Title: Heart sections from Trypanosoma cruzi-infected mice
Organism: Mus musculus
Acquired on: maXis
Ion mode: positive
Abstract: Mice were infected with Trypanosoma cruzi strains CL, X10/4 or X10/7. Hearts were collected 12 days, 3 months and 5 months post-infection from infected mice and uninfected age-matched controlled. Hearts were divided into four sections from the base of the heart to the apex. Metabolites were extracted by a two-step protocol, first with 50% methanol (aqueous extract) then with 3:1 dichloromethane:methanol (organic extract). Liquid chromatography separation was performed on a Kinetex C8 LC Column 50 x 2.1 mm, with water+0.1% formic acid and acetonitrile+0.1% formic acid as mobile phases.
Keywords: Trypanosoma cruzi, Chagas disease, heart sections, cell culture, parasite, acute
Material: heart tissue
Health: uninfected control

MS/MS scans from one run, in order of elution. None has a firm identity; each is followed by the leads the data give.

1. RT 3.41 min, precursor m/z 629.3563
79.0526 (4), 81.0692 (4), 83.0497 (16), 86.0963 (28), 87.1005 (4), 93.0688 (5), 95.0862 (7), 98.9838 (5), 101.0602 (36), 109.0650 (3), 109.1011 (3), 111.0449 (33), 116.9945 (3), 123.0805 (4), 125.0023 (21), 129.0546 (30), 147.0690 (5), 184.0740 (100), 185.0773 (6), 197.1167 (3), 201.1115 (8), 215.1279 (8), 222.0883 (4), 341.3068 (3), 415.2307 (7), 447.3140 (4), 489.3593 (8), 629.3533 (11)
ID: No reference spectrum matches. Formula: undetermined. Fragments with one fitting formula: 95.0862 C7H11+, 86.0963 C5H12N+.

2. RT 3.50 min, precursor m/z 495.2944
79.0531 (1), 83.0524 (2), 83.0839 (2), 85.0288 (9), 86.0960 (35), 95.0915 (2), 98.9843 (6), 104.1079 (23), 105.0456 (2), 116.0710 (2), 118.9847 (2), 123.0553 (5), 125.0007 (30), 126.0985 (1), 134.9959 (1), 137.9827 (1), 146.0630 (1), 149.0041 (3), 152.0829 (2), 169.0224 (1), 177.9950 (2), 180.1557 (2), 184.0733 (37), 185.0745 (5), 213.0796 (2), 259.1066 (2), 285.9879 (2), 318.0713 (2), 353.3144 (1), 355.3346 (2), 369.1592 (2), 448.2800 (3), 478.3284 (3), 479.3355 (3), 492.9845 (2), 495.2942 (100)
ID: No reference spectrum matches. Formula: undetermined. Fragments with one fitting formula: 104.1079 C5H14NO+, 86.0960 C5H12N+. Possible markers: 104.1079 (choline).

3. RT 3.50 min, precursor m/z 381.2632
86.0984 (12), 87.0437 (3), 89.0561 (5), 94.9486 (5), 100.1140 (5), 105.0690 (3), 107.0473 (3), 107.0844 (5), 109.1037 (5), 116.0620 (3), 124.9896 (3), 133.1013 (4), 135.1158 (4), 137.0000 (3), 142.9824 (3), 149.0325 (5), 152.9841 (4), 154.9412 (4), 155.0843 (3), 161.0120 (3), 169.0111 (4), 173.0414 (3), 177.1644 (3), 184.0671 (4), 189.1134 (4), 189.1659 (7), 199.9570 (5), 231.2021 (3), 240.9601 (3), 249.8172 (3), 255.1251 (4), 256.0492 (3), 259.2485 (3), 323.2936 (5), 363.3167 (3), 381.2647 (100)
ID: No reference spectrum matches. Formula: undetermined. Fragments with one fitting formula: 87.0437 C4H7O2+.

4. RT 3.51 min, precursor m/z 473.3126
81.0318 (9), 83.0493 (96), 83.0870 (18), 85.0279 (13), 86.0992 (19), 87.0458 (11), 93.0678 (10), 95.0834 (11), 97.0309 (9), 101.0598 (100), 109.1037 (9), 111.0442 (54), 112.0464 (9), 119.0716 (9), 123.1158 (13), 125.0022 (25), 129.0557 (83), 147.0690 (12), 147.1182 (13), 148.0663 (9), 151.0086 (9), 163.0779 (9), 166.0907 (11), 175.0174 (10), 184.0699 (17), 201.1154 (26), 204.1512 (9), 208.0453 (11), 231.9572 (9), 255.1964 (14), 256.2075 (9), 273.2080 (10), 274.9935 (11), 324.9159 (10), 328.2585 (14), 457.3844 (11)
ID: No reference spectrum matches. Formula: undetermined. Fragments with one fitting formula: 87.0458 C4H7O2+, 83.0870 C6H11+.

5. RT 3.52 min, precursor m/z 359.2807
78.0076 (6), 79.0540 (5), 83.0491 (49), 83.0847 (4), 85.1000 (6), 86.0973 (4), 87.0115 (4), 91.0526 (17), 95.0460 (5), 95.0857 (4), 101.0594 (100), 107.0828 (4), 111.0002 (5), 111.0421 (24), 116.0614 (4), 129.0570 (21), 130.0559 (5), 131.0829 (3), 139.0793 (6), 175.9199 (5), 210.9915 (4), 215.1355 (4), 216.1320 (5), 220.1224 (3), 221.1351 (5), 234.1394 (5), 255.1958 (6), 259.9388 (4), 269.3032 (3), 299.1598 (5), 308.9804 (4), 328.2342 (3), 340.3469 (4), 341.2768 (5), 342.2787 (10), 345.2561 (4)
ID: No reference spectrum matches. Ranked ion formulas (unconfirmed): C21H35N4O+ (69% of fragment height). Fragments with one fitting formula: 85.1000 C6H13+.

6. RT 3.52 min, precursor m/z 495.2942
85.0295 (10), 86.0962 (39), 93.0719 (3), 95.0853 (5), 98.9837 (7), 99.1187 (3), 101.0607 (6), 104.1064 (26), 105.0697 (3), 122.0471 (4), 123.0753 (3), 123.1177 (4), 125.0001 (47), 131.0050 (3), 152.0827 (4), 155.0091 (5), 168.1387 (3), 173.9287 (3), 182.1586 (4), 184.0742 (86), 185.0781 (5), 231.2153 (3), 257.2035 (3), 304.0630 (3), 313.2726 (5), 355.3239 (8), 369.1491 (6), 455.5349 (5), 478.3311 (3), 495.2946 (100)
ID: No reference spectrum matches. Formula: undetermined. Fragments with one fitting formula: 104.1064 C5H14NO+, 86.0962 C5H12N+, 85.0295 C4H5O2+. Possible markers: 104.1064 (choline).

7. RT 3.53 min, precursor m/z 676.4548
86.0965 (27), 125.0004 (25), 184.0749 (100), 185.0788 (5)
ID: Tentative composition C35H67NO9P+.
Fragment ions: 86.0965 C5H12N+

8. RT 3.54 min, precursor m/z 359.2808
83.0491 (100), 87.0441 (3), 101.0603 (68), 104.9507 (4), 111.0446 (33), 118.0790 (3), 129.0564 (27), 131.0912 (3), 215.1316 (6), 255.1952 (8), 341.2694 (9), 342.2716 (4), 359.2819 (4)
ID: Tentative composition C20H39O5+.
Fragment ions: 359.2819 C20H39O5+ (precursor); 341.2694 C20H37O4+ (H2O lost); 255.1952 C15H27O3+; 129.0564 C6H9O3+; 111.0446 C6H7O2+; 101.0603 C5H9O2+; 83.0491 C5H7O+
